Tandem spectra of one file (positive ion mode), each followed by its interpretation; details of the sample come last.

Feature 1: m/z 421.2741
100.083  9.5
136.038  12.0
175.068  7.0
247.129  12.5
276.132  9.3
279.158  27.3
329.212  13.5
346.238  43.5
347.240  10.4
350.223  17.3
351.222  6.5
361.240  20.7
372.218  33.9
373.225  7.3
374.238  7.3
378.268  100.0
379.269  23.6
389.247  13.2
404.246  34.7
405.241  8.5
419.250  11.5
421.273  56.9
Precursor loses NH3 to 404.246, CH4O to 389.247, HNCO to 378.268. No confident formula. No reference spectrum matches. tR 3.5 min.

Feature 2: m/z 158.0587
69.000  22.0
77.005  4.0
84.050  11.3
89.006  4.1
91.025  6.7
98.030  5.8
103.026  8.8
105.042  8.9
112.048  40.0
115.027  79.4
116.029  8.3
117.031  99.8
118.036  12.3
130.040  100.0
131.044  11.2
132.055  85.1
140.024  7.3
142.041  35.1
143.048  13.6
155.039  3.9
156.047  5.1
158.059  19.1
Fragments with one fitting formula: 130.040 C7H4N3+. No confident formula. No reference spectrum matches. tR 0.8 min.

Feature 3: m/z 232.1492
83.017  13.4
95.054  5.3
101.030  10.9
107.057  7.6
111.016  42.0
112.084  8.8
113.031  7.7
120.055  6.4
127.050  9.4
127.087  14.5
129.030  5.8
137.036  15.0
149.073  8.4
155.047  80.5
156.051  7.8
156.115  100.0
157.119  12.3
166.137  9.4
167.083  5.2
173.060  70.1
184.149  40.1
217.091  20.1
Fragments with one fitting formula: 127.087 C6H11N2O+. No confident formula. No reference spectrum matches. tR 2.8 min.

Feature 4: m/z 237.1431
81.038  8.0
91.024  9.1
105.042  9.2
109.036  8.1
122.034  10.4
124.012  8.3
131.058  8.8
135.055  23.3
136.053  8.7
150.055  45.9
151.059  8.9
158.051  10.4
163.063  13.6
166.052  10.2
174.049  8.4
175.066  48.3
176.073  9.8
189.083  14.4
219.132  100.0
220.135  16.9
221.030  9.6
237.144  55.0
Precursor loses H2O to 219.132. No confident formula. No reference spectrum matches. tR 3.3 min.

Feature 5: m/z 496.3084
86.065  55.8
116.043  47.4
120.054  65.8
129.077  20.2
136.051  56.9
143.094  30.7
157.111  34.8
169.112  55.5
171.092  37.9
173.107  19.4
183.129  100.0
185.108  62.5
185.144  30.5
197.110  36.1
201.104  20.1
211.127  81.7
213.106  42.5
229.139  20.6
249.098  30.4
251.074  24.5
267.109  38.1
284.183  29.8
Fragments with one fitting formula: 173.107 C11H13N2+, 171.092 C11H11N2+. No confident formula. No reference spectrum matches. tR 2.9 min.

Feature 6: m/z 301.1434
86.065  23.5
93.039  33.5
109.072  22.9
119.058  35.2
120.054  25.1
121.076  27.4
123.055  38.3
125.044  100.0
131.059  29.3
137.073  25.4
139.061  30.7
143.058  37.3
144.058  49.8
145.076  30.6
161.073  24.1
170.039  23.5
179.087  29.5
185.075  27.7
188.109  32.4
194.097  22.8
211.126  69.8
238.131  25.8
Fragments with one fitting formula: 145.076 C9H9N2+, 123.055 C6H7N2O+, 121.076 C7H9N2+. No confident formula. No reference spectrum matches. tR 3.0 min.

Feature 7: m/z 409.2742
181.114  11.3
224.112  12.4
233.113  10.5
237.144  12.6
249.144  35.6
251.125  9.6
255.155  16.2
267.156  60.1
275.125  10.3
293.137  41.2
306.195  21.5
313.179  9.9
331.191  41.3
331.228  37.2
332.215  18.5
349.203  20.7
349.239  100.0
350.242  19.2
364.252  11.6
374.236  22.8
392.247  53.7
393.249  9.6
Precursor loses NH3 to 392.247, H2O + NH3 to 374.236, CH3NO to 364.252, C6H6 to 331.228. No confident formula. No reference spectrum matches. tR 3.2 min.

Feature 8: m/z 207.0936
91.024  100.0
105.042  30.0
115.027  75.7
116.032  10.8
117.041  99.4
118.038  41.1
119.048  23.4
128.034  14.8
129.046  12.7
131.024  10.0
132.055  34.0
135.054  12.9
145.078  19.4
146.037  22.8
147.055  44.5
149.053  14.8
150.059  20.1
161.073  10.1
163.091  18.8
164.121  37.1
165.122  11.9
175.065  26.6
Precursor loses C6H6 to 129.046. No confident formula. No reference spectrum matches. tR 3.1 min.

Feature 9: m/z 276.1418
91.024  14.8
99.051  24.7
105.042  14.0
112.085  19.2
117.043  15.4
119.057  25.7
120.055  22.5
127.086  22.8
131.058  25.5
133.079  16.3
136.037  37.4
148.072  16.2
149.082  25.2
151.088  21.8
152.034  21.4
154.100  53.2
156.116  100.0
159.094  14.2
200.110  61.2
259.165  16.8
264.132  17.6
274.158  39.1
Fragments with one fitting formula: 120.055 C6H6N3+. No confident formula. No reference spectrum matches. tR 3.0 min.

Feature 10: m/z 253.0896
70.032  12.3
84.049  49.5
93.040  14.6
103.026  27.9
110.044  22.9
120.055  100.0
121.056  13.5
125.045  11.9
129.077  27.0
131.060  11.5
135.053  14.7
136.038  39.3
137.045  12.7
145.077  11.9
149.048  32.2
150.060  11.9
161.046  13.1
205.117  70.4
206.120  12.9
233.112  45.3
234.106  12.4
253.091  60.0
No confident formula. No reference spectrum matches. tR 2.5 min.

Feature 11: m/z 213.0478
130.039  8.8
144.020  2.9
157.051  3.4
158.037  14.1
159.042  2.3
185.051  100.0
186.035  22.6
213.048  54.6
Precursor loses HCN to 186.035. No confident formula. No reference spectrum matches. tR 3.5 min.

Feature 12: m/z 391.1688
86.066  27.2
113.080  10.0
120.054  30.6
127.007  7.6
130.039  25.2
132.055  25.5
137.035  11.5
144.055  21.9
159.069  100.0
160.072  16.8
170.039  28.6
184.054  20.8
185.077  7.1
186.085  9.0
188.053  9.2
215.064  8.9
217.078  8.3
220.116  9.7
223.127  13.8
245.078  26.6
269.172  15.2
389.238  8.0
Fragments with one fitting formula: 144.055 C8H6N3+, 132.055 C7H6N3+. No confident formula. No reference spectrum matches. tR 3.1 min.

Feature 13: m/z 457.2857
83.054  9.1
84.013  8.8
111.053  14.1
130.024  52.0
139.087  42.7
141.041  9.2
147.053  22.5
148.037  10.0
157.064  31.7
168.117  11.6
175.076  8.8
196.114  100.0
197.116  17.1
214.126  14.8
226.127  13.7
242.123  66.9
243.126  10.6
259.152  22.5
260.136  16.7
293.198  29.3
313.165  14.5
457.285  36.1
Fragments with one fitting formula: 139.087 C7H11N2O+. No confident formula. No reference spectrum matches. tR 3.4 min.

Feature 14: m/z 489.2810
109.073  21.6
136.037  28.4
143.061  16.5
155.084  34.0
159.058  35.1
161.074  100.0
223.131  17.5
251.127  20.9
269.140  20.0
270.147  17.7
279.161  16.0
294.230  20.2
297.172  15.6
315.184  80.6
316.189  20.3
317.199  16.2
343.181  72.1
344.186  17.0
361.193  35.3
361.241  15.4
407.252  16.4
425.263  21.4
Precursor loses CH2O2 + H2O to 425.263. No confident formula. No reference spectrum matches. tR 3.6 min.

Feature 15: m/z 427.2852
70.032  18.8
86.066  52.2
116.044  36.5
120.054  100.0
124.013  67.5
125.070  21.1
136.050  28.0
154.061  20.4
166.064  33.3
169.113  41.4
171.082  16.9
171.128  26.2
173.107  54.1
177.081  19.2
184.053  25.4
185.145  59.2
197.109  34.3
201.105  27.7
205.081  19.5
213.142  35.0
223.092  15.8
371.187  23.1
Fragments with one fitting formula: 173.107 C11H13N2+, 154.061 C6H8N3O2+. No confident formula. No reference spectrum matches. tR 2.9 min.

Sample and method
Species: Agaricus thiersii
Instrument: impact HD
Setting: wild collected, mushroom festival, rural
Extract: methanol
Material: mushroom fruiting body tissue
Dataset: Mount Pisgah Mushrooms 2019 Samples
